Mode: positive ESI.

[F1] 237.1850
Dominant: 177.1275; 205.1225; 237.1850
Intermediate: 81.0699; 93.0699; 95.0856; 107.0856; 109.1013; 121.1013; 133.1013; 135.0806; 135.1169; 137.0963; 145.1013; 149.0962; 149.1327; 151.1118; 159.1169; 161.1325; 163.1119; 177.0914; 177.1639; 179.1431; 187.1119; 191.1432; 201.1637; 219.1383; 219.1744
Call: Ion formula C15H25O2+; adduct and structure open. Estimated probability 1.00. Retention time: 1094 s.
Peaks:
- 81.0699 C6H9+
- 93.0699 C7H9+
- 95.0856 C7H11+
- 107.0856 C8H11+
- 109.1013 C8H13+
- 121.1013 C9H13+
- 133.1013 C10H13+
- 135.0806 C9H11O+
- 135.1169 C10H15+
- 137.0963 C9H13O+
- 149.0962 C10H13O+ (C5H12O lost)
- 149.1327 C11H17+ (C4H8O2 lost)
- 151.1118 C10H15O+ (C5H10O lost)
- 159.1169 C12H15+ (C3H10O2 lost)
- 161.1325 C12H17+ (C3H8O2 lost)
- 163.1119 C11H15O+ (C4H10O lost)
- 177.1275 C12H17O+ (C3H8O lost)
- 177.1639 C13H21+ (C2H4O2 lost)
- 179.1431 C12H19O+ (C3H6O lost)
- 191.1432 C13H19O+ (C2H6O lost)
- 201.1637 C15H21+ (2 H2O lost)
- 219.1744 C15H23O+ (H2O lost)
- 237.1850 precursor

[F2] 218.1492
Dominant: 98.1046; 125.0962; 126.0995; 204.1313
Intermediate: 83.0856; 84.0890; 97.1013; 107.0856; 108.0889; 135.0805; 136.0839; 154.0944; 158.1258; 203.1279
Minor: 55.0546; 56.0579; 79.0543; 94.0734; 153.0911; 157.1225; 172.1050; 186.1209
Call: By mass alone: 83.0856 C6H11+. Retention time: 1097 s.

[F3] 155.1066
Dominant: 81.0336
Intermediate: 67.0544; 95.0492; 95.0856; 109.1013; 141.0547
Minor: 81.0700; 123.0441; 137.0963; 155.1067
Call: Ion formula C9H15O2+; adduct and structure open. This scan alone may not settle the call. Estimated probability 0.95. Retention time: 1087 s.
Peaks:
- 67.0544 C5H7+ (C4H8O2 lost)
- 81.0336 C5H5O+ (C4H10O lost)
- 81.0700 C6H9+ (C3H6O2 lost)
- 95.0492 C6H7O+ (C3H8O lost)
- 95.0856 C7H11+ (C2H4O2 lost)
- 109.1013 C8H13+ (CH2O2 lost)
- 155.1067 precursor

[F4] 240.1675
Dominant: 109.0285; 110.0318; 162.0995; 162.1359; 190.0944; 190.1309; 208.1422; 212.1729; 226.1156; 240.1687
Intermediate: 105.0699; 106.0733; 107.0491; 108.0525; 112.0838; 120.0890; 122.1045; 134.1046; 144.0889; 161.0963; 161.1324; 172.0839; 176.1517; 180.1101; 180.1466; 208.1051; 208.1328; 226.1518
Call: Best ion formula, uncertain: C14H23O3+. The selected precursor is its M+1 isotope peak. Retention time: 1097 s.

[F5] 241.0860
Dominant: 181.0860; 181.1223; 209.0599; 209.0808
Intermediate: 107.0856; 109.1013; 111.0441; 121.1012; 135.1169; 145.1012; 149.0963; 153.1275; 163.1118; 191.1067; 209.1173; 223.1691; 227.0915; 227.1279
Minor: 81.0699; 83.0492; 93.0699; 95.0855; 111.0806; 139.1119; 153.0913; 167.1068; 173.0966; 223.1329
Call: Ion C15H13O3+, likely [M+H]+ of C15H12O3; structure open. Some main peaks are unassigned, so the spectrum may be mixed. Retention time: 1095 s.

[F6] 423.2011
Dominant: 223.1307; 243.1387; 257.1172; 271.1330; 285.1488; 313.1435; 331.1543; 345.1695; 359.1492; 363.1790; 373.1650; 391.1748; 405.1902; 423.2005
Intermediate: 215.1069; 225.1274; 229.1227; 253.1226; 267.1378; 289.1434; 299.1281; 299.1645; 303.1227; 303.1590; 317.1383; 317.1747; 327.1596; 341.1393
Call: Ion C22H31O8+, likely [M+H]+ of C22H30O8; structure open. Estimated probability 0.88. Retention time: 1076 s.
Peaks:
- 215.1069 C14H15O2+
- 225.1274 C16H17O+
- 229.1227 C15H17O2+
- 243.1387 C16H19O2+
- 257.1172 C16H17O3+
- 271.1330 C17H19O3+
- 285.1488 C18H21O3+
- 289.1434 C17H21O4+
- 299.1645 C19H23O3+
- 303.1227 C17H19O5+
- 303.1590 C18H23O4+
- 313.1435 C19H21O4+
- 317.1383 C18H21O5+
- 317.1747 C19H25O4+
- 327.1596 C20H23O4+ (C2H8O4 lost)
- 331.1543 C19H23O5+ (C3H8O3 lost)
- 341.1393 C20H21O5+ (C2H10O3 lost)
- 345.1695 C20H25O5+ (C2H6O3 lost)
- 359.1492 C20H23O6+ (C2H8O2 lost)
- 373.1650 C21H25O6+ (CH6O2 lost)
- 391.1748 C21H27O7+ (CH4O lost)
- 405.1902 C22H29O7+ (H2O lost)
- 423.2005 precursor

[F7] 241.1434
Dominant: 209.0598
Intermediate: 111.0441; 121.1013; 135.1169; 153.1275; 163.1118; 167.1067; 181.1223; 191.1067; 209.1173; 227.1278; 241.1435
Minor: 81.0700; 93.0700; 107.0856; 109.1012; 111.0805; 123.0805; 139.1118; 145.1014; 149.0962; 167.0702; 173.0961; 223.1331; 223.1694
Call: Ion C13H21O4+, likely [M+H]+ of C13H20O4; structure open. Estimated probability 0.85. Retention time: 1091 s.
Peaks:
- 109.1012 C8H13+
- 111.0441 C6H7O2+
- 121.1013 C9H13+
- 135.1169 C10H15+
- 145.1014 C11H13+ (C2H8O4 lost)
- 149.0962 C10H13O+ (C3H8O3 lost)
- 153.1275 C10H17O+ (C3H4O3 lost)
- 163.1118 C11H15O+ (C2H6O3 lost)
- 167.1067 C10H15O2+ (C3H6O2 lost)
- 181.1223 C11H17O2+ (C2H4O2 lost)
- 191.1067 C12H15O2+ (CH6O2 lost)
- 209.1173 C12H17O3+ (CH4O lost)
- 223.1331 C13H19O3+ (H2O lost)
- 227.1278 C12H19O4+ (CH2 lost)
- 241.1435 precursor

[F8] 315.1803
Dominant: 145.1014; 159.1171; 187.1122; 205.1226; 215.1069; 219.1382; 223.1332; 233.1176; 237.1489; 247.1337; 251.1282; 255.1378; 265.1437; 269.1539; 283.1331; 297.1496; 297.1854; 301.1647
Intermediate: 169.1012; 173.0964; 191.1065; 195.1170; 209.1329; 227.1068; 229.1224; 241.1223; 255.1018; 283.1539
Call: Ion C16H27O6+, likely [M+H]+ of C16H26O6; structure open. Estimated probability 0.86. Retention time: 1080 s.
Peaks:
- 145.1014 C11H13+
- 159.1171 C12H15+
- 169.1012 C13H13+
- 173.0964 C12H13O+
- 187.1122 C13H15O+
- 195.1170 C15H15+
- 205.1226 C13H17O2+
- 215.1069 C14H15O2+
- 219.1382 C14H19O2+ (C2H8O4 lost)
- 223.1332 C13H19O3+ (C3H8O3 lost)
- 227.1068 C15H15O2+ (CH12O4 lost)
- 229.1224 C15H17O2+ (CH10O4 lost)
- 233.1176 C14H17O3+ (C2H10O3 lost)
- 237.1489 C14H21O3+ (C2H6O3 lost)
- 247.1337 C15H19O3+ (CH8O3 lost)
- 251.1282 C14H19O4+ (C2H8O2 lost)
- 265.1437 C15H21O4+ (CH6O2 lost)
- 283.1539 C15H23O5+ (CH4O lost)
- 301.1647 C15H25O6+ (CH2 lost)

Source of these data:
Source given for the study: environmental samples
Run details: method: laboratory 24; material: algae extract 45% in marine DOM; extract: PPL solid-phase extraction
Project: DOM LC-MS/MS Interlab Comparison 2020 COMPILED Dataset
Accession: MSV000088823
